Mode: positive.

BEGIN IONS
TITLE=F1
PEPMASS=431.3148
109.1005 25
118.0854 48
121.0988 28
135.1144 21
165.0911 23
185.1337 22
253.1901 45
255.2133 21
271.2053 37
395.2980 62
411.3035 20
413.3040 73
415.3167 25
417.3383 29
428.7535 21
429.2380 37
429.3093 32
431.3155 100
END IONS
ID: Main product ions: 413.3040 C27H41O3+, 271.2053 C19H27O+. Composition C27H43O4+; not identified further. Retention time: 245 s.

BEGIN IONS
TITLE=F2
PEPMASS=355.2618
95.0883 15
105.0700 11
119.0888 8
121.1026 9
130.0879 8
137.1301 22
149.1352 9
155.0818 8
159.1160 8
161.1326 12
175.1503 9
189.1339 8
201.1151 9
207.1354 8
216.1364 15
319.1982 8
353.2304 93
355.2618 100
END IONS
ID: Tentative composition C24H35O2+. This scan alone may not settle the call. Retention time: 270 s.

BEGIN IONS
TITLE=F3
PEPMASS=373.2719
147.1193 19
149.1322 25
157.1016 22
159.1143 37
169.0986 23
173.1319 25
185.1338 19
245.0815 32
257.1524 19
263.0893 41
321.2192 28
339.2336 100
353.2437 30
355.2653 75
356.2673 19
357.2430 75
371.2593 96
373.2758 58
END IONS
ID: Tentative composition C24H37O3+. This scan alone may not settle the call. Retention time: 256 s.

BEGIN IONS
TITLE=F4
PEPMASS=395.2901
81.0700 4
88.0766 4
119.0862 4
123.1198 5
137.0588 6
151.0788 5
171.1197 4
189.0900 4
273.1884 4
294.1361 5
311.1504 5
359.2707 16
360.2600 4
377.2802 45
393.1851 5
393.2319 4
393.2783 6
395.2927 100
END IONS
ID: Fragments: 377.2802 C22H37N2O3+, 359.2707 C22H35N2O2+, 137.0588 C8H9O2+, 88.0766 C4H10NO+. Tentative composition C22H39N2O4+. Retention time: 277 s.

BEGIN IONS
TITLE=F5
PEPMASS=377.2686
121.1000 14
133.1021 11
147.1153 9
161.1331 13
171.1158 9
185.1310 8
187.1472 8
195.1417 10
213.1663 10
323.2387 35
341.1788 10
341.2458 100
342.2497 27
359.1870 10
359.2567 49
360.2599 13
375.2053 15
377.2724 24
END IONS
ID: Composition C23H37O4+; not identified further. This scan alone may not settle the call. Retention time: 276 s.

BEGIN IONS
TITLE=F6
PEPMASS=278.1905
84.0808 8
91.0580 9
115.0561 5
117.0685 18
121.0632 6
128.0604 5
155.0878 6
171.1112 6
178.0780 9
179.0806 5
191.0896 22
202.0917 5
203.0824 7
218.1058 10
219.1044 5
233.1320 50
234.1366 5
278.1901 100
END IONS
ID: Fragment formulas: 233.1320 C18H17+, 84.0808 C5H10N+. Composition C20H24N+; not identified further. Retention time: 265 s.

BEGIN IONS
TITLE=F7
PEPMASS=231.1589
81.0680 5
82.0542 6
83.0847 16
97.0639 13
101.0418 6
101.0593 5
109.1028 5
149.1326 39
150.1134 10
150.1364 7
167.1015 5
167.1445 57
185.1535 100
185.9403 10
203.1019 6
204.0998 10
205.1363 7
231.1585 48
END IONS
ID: Fragments: 185.1535 C11H21O2+, 149.1326 C11H17+. C12H23O4+; most likely C12H22O4 as [M+H]+. No structure assigned. Retention time: 268 s.

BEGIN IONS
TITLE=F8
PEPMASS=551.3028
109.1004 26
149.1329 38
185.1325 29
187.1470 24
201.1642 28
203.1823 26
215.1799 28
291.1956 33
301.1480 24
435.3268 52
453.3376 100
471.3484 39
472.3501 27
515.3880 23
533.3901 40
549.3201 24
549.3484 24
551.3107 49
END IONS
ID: Fragment formulas: 471.3484 C30H47O4+, 453.3376 C30H45O3+. Tentative composition C30H47O7S+. Retention time: 250 s.

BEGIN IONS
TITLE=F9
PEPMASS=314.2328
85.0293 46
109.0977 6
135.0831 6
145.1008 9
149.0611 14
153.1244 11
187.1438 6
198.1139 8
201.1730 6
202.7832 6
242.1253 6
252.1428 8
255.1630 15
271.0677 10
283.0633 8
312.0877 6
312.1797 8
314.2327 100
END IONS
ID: No annotation. Retention time: 243 s.

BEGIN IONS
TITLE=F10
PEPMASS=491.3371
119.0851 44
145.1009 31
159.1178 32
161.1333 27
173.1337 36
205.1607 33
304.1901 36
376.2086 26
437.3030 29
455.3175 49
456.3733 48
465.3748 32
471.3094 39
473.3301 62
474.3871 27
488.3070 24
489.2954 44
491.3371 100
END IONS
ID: Peaks explained: 455.3175 C29H43O4+, 161.1333 C12H17+, 159.1178 C12H15+, 145.1009 C11H13+, 119.0851 C9H11+. Tentative composition C29H47O6+. Retention time: 257 s.

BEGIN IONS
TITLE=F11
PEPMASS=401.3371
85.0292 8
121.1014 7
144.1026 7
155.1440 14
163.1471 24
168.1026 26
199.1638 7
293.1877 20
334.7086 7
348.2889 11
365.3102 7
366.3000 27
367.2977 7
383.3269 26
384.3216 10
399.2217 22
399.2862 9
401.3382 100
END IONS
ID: Peaks explained: 383.3269 C22H43N2O3+, 366.3000 C22H40NO3+, 348.2889 C22H38NO2+, 168.1026 C9H14NO2+, 155.1440 C10H19O+, 85.0292 C4H5O2+. Tentative composition C22H45N2O4+. Retention time: 258 s.

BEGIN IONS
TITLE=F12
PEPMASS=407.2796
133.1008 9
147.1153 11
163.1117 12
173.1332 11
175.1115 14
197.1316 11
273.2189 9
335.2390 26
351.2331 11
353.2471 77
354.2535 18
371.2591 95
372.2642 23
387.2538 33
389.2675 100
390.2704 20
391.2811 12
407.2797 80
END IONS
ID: Fragments: 389.2675 C24H37O4+, 371.2591 C24H35O3+. [M+H]+ of C24H38O5; a weak lead is 3-Dehydrocholic acid, CC(CCC(=O)O)C1CCC2C3C(O)CC4CC(=O)CCC4(C)C3CC(O)C12C or something close to it. Likely class: Steroids and steroid derivatives. Retention time: 267 s.
Candidates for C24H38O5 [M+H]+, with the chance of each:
3-Dehydrocholic acid, CC(CCC(=O)O)C1CCC2C3C(O)CC4CC(=O)CCC4(C)C3CC(O)C12C (0.24)
something else (0.76)

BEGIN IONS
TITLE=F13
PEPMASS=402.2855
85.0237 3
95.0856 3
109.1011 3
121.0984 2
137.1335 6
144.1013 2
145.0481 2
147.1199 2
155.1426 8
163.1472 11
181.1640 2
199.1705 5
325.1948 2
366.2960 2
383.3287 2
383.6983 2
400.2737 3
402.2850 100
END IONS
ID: By mass alone: 109.1011 C8H13+, 95.0856 C7H11+. Retention time: 261 s.

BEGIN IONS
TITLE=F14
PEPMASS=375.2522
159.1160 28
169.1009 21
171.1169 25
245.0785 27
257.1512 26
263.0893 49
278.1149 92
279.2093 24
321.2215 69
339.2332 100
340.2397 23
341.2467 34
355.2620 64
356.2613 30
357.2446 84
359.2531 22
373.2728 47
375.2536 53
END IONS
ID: Composition C23H35O4+; not identified further. This scan alone may not settle the call. Retention time: 257 s.

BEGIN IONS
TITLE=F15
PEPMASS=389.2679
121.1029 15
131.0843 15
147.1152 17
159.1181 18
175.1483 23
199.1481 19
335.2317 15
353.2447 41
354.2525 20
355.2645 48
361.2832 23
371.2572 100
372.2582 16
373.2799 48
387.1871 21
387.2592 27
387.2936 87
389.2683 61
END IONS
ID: Main product ions: 371.2572 C24H35O3+, 175.1483 C13H19+. Composition C24H37O4+; not identified further. Retention time: 258 s.

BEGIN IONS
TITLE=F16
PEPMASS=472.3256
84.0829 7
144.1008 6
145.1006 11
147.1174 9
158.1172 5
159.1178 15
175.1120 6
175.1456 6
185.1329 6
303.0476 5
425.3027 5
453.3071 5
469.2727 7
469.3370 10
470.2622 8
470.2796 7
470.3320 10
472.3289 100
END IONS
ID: By mass alone: 147.1174 C11H15+. Retention time: 245 s.

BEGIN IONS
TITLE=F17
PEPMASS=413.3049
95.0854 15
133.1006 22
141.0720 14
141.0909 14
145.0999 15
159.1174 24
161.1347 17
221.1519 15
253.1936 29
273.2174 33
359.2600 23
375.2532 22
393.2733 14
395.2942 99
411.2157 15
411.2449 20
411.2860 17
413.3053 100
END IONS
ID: Fragments: 395.2942 C27H39O2+, 159.1174 C12H15+, 133.1006 C10H13+. Composition C27H41O3+; not identified further. Retention time: 249 s.

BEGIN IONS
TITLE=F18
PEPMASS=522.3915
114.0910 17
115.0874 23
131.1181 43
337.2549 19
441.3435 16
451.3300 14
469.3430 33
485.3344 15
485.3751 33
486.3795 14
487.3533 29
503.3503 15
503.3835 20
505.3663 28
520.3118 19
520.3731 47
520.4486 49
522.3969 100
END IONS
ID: Precursor loses NH3 to 505.3663. By mass alone: 131.1181 C6H15N2O+. Retention time: 248 s.

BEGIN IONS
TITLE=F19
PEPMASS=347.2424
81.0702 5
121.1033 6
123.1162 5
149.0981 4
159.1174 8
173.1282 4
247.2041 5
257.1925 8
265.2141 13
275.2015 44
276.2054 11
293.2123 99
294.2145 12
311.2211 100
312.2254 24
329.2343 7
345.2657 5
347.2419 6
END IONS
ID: C18H35O6+; most likely C18H34O6 as [M+H]+. No structure assigned. This scan alone may not settle the call. Retention time: 260 s.
Candidates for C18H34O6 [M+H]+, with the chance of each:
Phloionic acid, O=C(O)CCCCCCCC(O)C(O)CCCCCCCC(=O)O (0.28)
something else (0.72)

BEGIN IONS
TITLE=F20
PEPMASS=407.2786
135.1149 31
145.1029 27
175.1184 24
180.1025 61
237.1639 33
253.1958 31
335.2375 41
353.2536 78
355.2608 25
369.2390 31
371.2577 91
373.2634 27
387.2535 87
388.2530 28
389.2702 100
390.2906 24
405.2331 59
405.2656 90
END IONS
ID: Fragments: 389.2702 C24H37O4+, 371.2577 C24H35O3+, 335.2375 C24H31O+. C24H39O5+; most likely C24H38O5 as [M+H]+. No structure assigned. Retention time: 246 s.

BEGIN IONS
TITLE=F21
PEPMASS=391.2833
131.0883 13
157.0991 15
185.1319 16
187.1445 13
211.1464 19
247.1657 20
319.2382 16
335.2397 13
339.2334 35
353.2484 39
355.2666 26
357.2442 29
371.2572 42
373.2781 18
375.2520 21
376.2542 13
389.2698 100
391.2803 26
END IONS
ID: Assigned ions: 375.2520 C23H35O4+, 185.1319 C14H17+. Composition C24H39O4+; not identified further. Retention time: 245 s.

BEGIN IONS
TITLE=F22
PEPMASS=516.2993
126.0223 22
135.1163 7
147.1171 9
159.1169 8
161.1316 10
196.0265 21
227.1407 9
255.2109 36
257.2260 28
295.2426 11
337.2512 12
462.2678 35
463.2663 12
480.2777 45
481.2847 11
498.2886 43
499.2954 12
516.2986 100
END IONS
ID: Assigned ions: 498.2886 C26H44NO6S+, 480.2777 C26H42NO5S+, 462.2678 C26H40NO4S+, 257.2260 C19H29+, 255.2109 C19H27+, 126.0223 C2H8NO3S+. [M+H]+ of C26H45NO7S; probably taurohyocholic acid, CC(CCC(=O)NCCS(=O)(=O)O)C1CCC2C3C(O)C(O)C4CC(O)CCC4(C)C3CCC12C or a near isomer. Likely class: Steroids and steroid derivatives. Retention time: 266 s.
Candidates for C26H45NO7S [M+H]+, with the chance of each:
taurohyocholic acid, CC(CCC(=O)NCCS(=O)(=O)O)C1CCC2C3C(O)C(O)C4CC(O)CCC4(C)C3CCC12C (0.26)
CC(CCC(=O)NCCS(=O)(=O)O)C1CCC2C3CC(O)C4CC(O)CCC4(C)C3CC(O)C12C (0.07)
CC(CCC(=O)NCCS(=O)(=O)O)C1CCC2C3(O)CCC4CC(O)CCC4(C)C3CC(O)C12C (0.05)
something else (0.62)

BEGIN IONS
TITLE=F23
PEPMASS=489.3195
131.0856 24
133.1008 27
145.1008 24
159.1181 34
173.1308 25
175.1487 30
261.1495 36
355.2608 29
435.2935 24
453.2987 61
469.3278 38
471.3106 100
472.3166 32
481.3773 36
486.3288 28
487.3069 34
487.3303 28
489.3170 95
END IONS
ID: Precursor loses H2O to 471.3106, 2 H2O to 453.2987. By mass alone: 145.1008 C11H13+, 133.1008 C10H13+, 131.0856 C10H11+. Retention time: 273 s.

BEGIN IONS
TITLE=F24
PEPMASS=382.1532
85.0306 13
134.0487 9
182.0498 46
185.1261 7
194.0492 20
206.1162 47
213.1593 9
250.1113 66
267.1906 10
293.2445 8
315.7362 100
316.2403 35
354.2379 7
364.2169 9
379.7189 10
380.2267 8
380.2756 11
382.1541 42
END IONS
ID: Composition C16H24N5O4S+; not identified further. Likely class: Purine nucleosides. This scan alone may not settle the call. Retention time: 257 s.

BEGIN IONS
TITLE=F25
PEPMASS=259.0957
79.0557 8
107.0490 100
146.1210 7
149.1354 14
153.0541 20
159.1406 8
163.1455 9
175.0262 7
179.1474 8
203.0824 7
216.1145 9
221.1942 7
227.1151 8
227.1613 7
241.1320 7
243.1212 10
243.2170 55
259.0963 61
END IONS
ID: C15H15O4+; most likely C15H14O4 as [M+H]+. No structure assigned. This scan alone may not settle the call. Retention time: 256 s.
Candidates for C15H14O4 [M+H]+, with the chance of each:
Davidigenin, O=C(CCc1ccc(O)cc1)c1ccc(O)cc1O (0.15)
something else (0.85)

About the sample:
Sample origin: Mus musculus
Mass spectrometer: Bruker impact HD (Q-TOF)
This injection: time: embryonic day 17.5; material: cecum
Study: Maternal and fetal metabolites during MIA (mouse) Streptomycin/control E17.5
